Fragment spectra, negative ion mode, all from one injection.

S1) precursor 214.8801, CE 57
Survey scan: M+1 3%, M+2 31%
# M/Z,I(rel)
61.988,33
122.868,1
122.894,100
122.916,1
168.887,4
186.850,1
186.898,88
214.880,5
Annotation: Reads as inorganic or metal-containing ion. Retention 303 s.

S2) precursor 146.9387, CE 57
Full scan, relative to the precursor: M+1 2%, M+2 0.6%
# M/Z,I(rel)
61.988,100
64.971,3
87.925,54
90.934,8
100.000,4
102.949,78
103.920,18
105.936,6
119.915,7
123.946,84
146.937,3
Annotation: Reads as inorganic or metal-containing ion. Retention 304 s.

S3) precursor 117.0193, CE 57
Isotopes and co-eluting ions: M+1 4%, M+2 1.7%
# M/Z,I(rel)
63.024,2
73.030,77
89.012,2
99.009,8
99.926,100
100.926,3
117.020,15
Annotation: Likely Succinic acid, O=C(O)CCC(=O)O (C4H6O4, [M-H]-). Retention 304 s.

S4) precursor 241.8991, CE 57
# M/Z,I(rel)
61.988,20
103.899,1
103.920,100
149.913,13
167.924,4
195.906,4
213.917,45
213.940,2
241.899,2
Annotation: Reads as inorganic or metal-containing ion. Retention 304 s.

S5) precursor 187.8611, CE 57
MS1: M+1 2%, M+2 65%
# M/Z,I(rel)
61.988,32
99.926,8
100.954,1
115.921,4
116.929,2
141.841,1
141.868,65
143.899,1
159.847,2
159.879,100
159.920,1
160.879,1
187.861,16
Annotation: Reads as inorganic or metal-containing ion. Retention 304 s.

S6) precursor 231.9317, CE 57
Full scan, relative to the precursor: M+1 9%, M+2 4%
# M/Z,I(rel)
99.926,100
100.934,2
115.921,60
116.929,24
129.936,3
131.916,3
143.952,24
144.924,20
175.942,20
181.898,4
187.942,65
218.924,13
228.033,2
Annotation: Reads as inorganic or metal-containing ion. Retention 305 s.

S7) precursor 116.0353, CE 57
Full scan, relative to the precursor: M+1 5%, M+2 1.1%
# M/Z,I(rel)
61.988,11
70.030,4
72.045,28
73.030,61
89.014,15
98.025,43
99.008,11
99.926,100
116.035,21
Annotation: Composition C4H6NO3-; not identified further. Retention 305 s.
Peaks:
  116.035: C4H6NO3- precursor
  99.008: C4H3O3- loss of NH3
  98.025: C4H4NO2- loss of H2O
  73.030: C3H5O2- loss of HNCO
  72.045: C3H6NO- loss of CO2

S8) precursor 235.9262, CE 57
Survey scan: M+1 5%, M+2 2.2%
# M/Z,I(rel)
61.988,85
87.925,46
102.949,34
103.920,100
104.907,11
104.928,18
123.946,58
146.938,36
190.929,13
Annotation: Reads as inorganic or metal-containing ion. Retention 305 s.

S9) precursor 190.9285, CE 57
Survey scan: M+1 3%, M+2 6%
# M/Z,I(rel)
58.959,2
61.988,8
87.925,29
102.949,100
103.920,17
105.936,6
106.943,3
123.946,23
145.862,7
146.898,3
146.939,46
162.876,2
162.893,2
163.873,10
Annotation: Reads as inorganic or metal-containing ion. Retention 306 s.

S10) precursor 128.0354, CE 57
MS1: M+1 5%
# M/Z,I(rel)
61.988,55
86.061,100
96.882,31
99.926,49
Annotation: Composition C5H6NO3-; not identified further. This scan alone may not settle the call. Some main peaks are unassigned, so the spectrum may be mixed. Retention 307 s.

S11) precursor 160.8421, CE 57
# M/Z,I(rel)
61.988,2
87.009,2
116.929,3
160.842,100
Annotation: Reads as inorganic or metal-containing ion. This scan alone may not settle the call. Retention 307 s.

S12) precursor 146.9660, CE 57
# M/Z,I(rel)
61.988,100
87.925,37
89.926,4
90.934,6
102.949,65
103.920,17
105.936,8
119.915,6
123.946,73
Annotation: Reads as inorganic or metal-containing ion. The spectrum may be mixed. Retention 308 s.

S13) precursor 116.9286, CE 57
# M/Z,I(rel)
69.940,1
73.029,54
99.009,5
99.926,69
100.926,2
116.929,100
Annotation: Unknown. The spectrum may be mixed. Retention 308 s.

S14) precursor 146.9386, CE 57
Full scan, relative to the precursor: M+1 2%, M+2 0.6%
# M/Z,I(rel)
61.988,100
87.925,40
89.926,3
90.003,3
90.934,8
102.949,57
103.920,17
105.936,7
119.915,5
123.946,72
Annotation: Reads as inorganic or metal-containing ion. Retention 309 s.

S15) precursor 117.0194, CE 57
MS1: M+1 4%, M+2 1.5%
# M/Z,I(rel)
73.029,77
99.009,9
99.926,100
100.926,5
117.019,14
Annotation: Likely Succinic acid, O=C(O)CCC(=O)O (C4H6O4, [M-H]-). Retention 309 s.

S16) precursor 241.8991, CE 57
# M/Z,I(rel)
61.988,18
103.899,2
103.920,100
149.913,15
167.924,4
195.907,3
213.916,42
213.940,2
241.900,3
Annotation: Reads as inorganic or metal-containing ion. Retention 309 s.

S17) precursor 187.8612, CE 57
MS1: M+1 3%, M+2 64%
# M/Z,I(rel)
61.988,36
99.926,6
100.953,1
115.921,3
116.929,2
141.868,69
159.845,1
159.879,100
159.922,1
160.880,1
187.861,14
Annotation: Reads as inorganic or metal-containing ion. Retention 309 s.

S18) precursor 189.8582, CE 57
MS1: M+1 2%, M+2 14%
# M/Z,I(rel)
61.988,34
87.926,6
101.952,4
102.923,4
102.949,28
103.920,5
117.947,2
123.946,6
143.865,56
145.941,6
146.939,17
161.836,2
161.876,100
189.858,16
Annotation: Reads as inorganic or metal-containing ion. Retention 310 s.

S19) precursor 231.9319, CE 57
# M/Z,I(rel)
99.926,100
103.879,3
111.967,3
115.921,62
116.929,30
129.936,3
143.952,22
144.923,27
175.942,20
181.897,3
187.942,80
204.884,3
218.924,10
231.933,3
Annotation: Reads as inorganic or metal-containing ion. Retention 310 s.

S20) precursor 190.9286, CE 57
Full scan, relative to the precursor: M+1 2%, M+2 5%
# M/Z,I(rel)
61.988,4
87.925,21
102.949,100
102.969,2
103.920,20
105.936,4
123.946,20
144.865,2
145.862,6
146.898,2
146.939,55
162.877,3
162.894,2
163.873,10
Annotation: Reads as inorganic or metal-containing ion. Retention 310 s.

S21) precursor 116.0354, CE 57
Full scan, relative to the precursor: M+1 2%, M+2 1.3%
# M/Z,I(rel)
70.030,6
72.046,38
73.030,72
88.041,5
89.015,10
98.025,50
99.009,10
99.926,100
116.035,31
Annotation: Composition C4H6NO3-; not identified further. Retention 310 s.
Peaks:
  116.035: C4H6NO3- precursor
  99.009: C4H3O3- loss of NH3
  98.025: C4H4NO2- loss of H2O
  88.041: C3H6NO2- loss of CO
  73.030: C3H5O2- loss of HNCO
  72.046: C3H6NO- loss of CO2
  70.030: C3H4NO- loss of CH2O2

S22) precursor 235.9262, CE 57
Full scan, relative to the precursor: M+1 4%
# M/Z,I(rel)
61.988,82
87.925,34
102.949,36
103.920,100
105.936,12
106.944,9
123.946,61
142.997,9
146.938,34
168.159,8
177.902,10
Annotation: Reads as inorganic or metal-containing ion. Retention 310 s.

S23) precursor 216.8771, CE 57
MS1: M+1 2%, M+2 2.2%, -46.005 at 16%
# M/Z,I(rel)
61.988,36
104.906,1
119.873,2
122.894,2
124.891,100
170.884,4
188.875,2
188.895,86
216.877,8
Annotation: Reads as inorganic or metal-containing ion. Retention 311 s.

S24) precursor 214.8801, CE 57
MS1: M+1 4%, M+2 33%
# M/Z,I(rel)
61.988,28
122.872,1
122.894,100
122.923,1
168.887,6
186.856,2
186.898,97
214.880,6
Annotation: Reads as inorganic or metal-containing ion. Retention 313 s.

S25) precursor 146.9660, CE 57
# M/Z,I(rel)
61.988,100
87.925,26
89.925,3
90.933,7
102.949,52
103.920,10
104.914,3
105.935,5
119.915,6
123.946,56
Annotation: Reads as inorganic or metal-containing ion. The spectrum may be mixed. Retention 313 s.

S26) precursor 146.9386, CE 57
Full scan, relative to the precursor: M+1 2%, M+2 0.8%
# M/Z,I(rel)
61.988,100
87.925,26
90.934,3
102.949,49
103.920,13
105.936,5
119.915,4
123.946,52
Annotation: Reads as inorganic or metal-containing ion. Retention 313 s.

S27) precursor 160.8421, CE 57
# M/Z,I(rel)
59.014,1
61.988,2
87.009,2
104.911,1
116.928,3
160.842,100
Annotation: Reads as inorganic or metal-containing ion. This scan alone may not settle the call. Retention 314 s.

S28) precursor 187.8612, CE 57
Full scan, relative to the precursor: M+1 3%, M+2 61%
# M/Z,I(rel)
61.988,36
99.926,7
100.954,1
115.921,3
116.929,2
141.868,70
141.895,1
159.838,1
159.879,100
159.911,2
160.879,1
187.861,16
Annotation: Reads as inorganic or metal-containing ion. Retention 314 s.

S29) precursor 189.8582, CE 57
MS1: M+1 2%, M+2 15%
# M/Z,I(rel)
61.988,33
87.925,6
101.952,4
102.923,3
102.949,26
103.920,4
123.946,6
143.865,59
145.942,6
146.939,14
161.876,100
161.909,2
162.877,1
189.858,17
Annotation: Reads as inorganic or metal-containing ion. Retention 314 s.

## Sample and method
Species named by the depositors: Eggerthella lenta
Acquired on: Thermo Q Exactive HF hybrid Orbitrap
This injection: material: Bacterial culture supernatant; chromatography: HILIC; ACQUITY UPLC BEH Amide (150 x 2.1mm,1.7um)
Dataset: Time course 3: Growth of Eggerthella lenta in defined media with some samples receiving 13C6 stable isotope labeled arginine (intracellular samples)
